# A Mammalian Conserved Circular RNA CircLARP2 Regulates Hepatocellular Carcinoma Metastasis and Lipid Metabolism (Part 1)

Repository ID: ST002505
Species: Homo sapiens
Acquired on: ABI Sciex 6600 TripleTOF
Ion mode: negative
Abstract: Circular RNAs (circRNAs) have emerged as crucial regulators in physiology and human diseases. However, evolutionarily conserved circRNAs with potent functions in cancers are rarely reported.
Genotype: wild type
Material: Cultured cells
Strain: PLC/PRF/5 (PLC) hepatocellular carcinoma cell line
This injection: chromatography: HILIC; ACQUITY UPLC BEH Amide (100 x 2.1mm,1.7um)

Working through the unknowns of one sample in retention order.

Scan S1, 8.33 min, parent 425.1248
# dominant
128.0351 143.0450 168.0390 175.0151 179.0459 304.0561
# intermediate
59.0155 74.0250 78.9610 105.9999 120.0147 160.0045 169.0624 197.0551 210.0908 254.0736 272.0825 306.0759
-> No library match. No formula scored well. Low-mass fragments fit 143.0450 C5H7N2O3-, 128.0351 C5H6NO3-, 74.0250 C2H4NO2-. Commonly read as 74.0250 (glycinate), though other structures fit.

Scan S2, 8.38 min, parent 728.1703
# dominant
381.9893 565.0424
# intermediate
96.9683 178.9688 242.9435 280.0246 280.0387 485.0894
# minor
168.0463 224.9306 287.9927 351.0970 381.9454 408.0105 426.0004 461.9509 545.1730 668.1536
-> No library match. Formula candidates: C27H40NO18P2- (100% of fragment height). Losses from the precursor: C2H4O2 to 668.1536.

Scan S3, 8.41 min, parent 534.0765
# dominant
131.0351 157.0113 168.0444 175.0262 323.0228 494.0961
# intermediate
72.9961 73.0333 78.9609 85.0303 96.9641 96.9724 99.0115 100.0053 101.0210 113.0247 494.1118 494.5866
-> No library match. No formula scored well. Low-mass fragments fit 113.0247 C5H5O3-, 100.0053 C3H2NO3-, 85.0303 C4H5O2-. Commonly read as 113.0247 (hexuronic acid or hexose fragment), though other structures fit.

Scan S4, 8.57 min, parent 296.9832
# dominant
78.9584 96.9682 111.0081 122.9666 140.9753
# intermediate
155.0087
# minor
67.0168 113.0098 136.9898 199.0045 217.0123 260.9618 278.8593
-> Likely inorganic or metal-containing ion. (p = 0.80)

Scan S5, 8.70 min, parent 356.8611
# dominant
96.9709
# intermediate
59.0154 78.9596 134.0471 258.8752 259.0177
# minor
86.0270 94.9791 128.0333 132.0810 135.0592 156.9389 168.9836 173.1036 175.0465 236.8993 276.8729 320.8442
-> Likely inorganic or metal-containing ion. (p = 0.65) The spectrum may be mixed.

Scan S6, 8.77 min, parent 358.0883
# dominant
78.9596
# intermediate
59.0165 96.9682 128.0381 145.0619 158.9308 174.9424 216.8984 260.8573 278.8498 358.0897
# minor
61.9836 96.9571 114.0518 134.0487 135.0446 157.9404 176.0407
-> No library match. Formula candidates: C11H21NO10P- (45% of fragment height). The spectrum may be mixed.

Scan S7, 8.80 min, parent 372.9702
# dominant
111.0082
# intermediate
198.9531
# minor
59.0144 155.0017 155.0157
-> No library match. Formula candidates: C13H10ClN2O5S2- (86% of fragment height). Low-mass fragments fit 59.0144 C2H3O2-.

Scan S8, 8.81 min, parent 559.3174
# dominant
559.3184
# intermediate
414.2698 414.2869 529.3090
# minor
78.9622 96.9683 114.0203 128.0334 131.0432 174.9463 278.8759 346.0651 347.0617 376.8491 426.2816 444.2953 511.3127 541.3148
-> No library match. No formula scored well. Losses from the precursor: CH2O to 529.3090. Low-mass fragments fit 114.0203 C4H4NO3-. The spectrum may be mixed.

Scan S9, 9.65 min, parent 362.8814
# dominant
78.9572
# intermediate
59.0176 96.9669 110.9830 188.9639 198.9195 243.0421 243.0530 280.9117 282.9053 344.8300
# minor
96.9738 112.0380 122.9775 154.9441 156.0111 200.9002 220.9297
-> Likely inorganic or metal-containing ion. (p = 0.65) The spectrum may be mixed.

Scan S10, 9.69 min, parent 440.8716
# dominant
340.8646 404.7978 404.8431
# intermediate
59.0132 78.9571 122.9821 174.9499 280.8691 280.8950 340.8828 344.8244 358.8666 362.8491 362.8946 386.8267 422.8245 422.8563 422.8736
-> Likely inorganic or metal-containing ion. (p = 0.65) The spectrum may be mixed.

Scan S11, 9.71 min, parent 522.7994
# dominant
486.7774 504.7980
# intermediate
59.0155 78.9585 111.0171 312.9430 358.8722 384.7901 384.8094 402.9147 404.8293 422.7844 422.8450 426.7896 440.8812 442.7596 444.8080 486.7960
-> Likely inorganic or metal-containing ion. (p = 0.65) The spectrum may be mixed.

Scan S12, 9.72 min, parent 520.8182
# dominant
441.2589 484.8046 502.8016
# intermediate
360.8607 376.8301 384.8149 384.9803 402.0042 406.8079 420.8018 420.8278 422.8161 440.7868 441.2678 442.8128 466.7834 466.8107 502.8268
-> Likely inorganic or metal-containing ion. (p = 0.65)

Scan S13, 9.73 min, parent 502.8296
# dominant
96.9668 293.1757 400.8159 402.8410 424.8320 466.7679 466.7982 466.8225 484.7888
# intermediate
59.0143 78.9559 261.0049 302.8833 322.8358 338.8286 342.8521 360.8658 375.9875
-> Likely inorganic or metal-containing ion. (p = 0.65) The spectrum may be mixed.

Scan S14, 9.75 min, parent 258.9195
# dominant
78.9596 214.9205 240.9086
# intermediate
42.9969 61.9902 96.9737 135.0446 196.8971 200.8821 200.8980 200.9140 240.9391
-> Likely inorganic or metal-containing ion. A better scan would help confirm this. (p = 0.78)

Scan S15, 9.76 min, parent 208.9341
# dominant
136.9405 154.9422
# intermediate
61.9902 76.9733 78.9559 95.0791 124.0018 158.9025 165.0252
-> Likely inorganic or metal-containing ion. (p = 0.65)
